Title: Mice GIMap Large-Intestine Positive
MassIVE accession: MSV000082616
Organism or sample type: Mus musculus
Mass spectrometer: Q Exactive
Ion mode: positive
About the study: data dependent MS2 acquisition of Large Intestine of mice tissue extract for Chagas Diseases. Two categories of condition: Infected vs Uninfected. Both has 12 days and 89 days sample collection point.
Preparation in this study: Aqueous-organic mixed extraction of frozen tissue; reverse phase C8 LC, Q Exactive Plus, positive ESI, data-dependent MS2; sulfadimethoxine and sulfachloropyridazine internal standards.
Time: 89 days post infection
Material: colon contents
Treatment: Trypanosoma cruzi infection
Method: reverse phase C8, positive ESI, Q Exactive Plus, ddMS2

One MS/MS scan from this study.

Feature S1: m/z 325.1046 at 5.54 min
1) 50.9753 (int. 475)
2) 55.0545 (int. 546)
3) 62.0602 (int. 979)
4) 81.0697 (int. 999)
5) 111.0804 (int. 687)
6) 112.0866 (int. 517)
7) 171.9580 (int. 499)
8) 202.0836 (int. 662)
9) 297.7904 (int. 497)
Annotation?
Best ion formula, uncertain: C14H22KO6+. This ion alone may not settle the call.
